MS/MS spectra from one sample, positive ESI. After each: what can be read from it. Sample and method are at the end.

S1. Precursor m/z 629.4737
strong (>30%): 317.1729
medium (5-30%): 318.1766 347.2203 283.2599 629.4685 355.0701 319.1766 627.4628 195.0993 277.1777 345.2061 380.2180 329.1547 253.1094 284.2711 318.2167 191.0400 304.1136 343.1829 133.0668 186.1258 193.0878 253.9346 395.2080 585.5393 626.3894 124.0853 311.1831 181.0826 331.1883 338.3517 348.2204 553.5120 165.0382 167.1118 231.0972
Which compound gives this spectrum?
Tentative composition C37H66NaO6+. This ion alone may not settle the call. Confidence 0.68. RT = 9.4 min.
Peak assignments: 331.1883 C18H28NaO4+; 311.1831 C15H28NaO5+; 277.1777 C15H26NaO3+; 195.0993 C9H16NaO3+; 181.0826 C8H14NaO3+

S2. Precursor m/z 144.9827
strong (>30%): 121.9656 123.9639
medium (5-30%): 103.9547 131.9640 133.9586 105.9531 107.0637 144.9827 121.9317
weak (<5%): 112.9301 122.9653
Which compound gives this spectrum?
Reads as inorganic or metal-containing ion. Confidence 0.80. RT = 9.6 min

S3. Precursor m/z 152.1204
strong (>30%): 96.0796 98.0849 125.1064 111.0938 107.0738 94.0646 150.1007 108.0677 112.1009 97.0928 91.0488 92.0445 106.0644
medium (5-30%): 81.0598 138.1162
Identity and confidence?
Unassigned. RT = 10.0 min

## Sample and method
Organism or sample type: Homo sapiens
MS platform: maXis
Treatment: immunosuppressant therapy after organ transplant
Extract: methanol 100%
Method: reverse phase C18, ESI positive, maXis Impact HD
Material: axilla skin swab
Side: Right
Clinical group: transplant recipients, chronic illness
Time: clinic visit
Title: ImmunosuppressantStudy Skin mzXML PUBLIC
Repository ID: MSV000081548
